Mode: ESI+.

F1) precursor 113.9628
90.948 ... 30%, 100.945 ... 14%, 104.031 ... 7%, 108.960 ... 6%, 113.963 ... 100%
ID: Probably not a sample metabolite as such: iron adduct ion, FeC2H4NO+. A better scan would help confirm this. Confidence 0.93. It comes off at 127 s.

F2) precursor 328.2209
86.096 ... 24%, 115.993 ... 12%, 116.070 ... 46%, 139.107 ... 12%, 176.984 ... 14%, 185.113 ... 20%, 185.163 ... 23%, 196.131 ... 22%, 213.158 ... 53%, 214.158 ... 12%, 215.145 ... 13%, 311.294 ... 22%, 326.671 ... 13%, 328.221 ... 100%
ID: The ion is C16H30N3O4+. A better scan would help confirm this. It comes off at 128 s.

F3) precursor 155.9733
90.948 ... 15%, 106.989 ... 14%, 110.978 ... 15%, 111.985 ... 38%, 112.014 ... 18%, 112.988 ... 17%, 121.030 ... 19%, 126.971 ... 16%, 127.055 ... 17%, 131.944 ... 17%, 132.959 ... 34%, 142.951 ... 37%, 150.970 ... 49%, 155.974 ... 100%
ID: Reads as inorganic or metal-containing ion. A better scan would help confirm this. Confidence 0.76. It comes off at 128 s.

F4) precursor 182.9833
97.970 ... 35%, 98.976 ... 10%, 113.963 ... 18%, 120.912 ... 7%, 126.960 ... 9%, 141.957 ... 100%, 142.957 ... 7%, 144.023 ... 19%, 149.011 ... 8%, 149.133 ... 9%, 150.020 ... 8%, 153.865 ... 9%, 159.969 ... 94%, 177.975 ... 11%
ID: Reads as inorganic or metal-containing ion. Confidence 0.80. It comes off at 130 s.

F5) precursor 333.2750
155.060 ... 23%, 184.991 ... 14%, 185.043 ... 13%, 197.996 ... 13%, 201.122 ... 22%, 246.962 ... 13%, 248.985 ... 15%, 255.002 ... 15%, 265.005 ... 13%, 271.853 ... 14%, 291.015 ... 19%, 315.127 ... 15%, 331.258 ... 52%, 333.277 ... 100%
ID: Best ion formula, uncertain: C20H38NaO2+. Another ion of the same compound would help confirm this. Some main peaks are unassigned, so the spectrum may be mixed. It comes off at 132 s.

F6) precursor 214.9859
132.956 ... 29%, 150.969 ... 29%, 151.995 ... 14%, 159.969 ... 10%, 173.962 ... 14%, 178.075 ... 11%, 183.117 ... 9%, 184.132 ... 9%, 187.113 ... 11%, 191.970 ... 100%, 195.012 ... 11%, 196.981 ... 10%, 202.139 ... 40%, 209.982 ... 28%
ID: Reads as inorganic or metal-containing ion. A better scan would help confirm this. Confidence 0.75. It comes off at 137 s.

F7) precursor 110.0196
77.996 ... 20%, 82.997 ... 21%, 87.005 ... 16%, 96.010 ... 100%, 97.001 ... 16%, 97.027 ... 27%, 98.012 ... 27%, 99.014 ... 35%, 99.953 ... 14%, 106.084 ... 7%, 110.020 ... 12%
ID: Probably not a sample metabolite as such: magnesium adduct ion, MgC2H7O2Na+. A better scan would help confirm this. Confidence 0.80. It comes off at 145 s.

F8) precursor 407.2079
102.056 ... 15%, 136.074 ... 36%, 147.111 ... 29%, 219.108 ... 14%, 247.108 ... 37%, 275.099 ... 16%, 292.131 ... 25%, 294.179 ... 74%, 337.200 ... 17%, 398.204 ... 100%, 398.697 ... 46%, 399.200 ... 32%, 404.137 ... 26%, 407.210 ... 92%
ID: Fragments with one fitting formula: 147.111 C6H15N2O2+, 102.056 C4H8NO2+. It comes off at 146 s.

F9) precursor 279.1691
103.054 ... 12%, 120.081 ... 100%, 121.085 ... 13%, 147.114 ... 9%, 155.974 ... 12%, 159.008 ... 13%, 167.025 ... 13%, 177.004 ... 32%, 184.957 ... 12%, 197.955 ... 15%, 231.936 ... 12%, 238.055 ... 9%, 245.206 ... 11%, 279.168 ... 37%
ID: Tentatively Phenylalanylisoleucine, CCC(C)C(NC(=O)C(N)Cc1ccccc1)C(=O)O or a related isomer (C15H22N2O3, [M+H]+). It comes off at 146 s.

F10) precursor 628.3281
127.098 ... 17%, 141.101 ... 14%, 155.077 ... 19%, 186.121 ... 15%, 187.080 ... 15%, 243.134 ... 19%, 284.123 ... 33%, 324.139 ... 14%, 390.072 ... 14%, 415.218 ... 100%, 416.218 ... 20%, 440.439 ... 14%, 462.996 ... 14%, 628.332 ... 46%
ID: Likely formula C27H45N7O10 ([M+H]+, ion C27H46N7O10+). A better scan would help confirm this. Confidence 0.92. It comes off at 148 s.

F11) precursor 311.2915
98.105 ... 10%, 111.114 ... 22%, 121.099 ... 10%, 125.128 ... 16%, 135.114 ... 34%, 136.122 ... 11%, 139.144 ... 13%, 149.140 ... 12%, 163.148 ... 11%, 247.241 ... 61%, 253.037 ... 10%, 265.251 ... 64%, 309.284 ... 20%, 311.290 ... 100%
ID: Mass differences fit C2H6O to 265.251. It comes off at 151 s.

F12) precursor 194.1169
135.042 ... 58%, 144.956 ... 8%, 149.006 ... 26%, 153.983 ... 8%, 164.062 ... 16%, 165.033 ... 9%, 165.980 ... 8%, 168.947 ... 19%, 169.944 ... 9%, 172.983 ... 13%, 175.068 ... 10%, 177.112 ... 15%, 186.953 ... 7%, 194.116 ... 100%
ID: Mass differences fit C3H9N to 135.042. The ion is C11H16NO2+. A better scan would help confirm this. It comes off at 151 s.

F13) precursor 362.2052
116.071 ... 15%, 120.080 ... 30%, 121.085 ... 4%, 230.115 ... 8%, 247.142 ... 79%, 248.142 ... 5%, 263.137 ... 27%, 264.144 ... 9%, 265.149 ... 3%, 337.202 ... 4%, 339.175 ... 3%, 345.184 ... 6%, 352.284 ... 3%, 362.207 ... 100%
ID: Tentatively Val-Phe-Pro, CC(C)C(N)C(=O)NC(Cc1ccccc1)C(=O)N1CCCC1C(=O)O or a related isomer (C19H27N3O4, [M+H]+). Class: Carboxylic acids and derivatives. Confidence 0.51. It comes off at 153 s.

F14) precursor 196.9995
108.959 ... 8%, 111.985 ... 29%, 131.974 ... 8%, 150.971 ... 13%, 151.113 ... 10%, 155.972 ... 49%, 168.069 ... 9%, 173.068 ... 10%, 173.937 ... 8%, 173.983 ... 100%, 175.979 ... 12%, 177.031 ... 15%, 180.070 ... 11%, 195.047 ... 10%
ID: Reads as inorganic or metal-containing ion. Confidence 0.80. It comes off at 154 s.

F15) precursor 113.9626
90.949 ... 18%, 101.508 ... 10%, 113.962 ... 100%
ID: Probably not a sample metabolite as such: iron adduct ion, FeC2H4NO+. A better scan would help confirm this. Confidence 0.92. It comes off at 158 s.

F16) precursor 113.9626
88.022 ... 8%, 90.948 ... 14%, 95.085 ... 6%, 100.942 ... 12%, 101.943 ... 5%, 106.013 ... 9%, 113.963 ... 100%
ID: Probably not a sample metabolite as such: iron adduct ion, FeC2H4NO+. A better scan would help confirm this. Confidence 0.85. It comes off at 159 s.

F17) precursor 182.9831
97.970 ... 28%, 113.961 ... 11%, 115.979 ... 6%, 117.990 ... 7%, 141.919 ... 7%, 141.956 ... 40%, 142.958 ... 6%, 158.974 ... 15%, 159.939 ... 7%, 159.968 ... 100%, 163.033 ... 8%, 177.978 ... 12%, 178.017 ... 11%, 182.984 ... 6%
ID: Reads as inorganic or metal-containing ion. A better scan would help confirm this. Confidence 0.74. It comes off at 164 s.

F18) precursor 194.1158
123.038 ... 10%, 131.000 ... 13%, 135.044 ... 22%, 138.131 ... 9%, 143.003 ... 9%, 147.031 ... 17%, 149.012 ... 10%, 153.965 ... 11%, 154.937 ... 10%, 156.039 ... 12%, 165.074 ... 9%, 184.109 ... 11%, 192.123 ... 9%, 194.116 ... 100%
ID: Best ion formula, uncertain: C11H16NO2+. A better scan would help confirm this. It comes off at 172 s.

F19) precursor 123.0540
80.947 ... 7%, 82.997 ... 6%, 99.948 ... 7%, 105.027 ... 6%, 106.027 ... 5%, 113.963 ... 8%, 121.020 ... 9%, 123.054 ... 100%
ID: Mass differences fit NH3 to 106.027. Best ion formula, uncertain: C6H7N2O+. A better scan would help confirm this. It comes off at 173 s.

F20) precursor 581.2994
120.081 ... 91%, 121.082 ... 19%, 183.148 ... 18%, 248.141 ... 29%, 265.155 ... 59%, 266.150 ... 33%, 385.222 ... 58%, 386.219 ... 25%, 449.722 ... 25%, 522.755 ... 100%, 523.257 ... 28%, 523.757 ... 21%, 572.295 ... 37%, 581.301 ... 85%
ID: Best ion formula, uncertain: C28H42N6NaO6+. Another ion of the same compound would help confirm this. Confidence 0.51. It comes off at 177 s.

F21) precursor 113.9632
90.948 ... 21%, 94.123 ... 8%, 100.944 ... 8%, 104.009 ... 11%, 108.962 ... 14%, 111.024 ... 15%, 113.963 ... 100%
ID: Reads as inorganic or metal-containing ion. A better scan would help confirm this. Confidence 0.72. It comes off at 191 s.

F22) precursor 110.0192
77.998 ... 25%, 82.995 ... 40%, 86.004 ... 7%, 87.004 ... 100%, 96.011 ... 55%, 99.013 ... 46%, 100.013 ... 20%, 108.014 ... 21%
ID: Probably not a sample metabolite as such: magnesium adduct ion, MgC2H7O2Na+. Confidence 0.81. It comes off at 192 s.

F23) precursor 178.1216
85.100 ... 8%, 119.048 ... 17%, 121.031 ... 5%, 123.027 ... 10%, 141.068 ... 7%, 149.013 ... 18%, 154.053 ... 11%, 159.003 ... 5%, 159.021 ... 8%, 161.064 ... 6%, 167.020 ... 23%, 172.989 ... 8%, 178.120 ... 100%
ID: Mass differences fit C3H9N to 119.048. Best ion formula, uncertain: C11H16NO+. A better scan would help confirm this. It comes off at 193 s.

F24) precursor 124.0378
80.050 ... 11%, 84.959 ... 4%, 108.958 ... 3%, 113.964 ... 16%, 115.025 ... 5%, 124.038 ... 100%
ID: Best ion formula, uncertain: C6H6NO2+. A better scan would help confirm this. It comes off at 194 s.

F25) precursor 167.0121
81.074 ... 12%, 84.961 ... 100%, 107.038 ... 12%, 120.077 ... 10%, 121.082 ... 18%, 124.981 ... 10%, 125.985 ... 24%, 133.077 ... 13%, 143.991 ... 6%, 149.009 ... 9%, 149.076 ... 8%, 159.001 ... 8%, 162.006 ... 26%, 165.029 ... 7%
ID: Reads as inorganic or metal-containing ion. A better scan would help confirm this. Confidence 0.71. It comes off at 195 s.

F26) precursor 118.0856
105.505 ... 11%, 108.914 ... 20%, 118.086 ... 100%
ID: Best ion formula, uncertain: C5H12NO2+. A better scan would help confirm this. It comes off at 197 s.

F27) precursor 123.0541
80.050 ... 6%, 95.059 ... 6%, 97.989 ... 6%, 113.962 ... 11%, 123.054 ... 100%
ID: Mass differences fit CO to 95.059. Best ion formula, uncertain: C6H7N2O+. A better scan would help confirm this. It comes off at 209 s.

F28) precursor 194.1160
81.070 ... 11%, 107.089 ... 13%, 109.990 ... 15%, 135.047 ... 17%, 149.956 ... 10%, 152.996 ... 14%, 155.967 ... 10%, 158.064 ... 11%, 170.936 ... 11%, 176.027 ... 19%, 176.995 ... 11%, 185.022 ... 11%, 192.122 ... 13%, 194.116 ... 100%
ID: Best ion formula, uncertain: C11H16NO2+. A better scan would help confirm this. It comes off at 215 s.

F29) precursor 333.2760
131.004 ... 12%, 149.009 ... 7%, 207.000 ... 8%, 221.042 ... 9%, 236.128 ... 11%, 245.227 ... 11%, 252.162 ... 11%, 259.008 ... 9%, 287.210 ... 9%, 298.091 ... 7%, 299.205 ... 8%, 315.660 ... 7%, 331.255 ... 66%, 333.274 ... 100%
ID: Best ion formula, uncertain: C20H38NaO2+. Another ion of the same compound would help confirm this. It comes off at 216 s.

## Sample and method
Sample origin: Mus musculus
Instrument: maXis
Study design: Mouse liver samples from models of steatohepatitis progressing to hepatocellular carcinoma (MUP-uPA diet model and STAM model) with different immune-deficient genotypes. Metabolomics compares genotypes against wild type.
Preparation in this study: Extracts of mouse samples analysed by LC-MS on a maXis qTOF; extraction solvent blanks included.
Model: MUP-uPA
Genotype: wild type
Title: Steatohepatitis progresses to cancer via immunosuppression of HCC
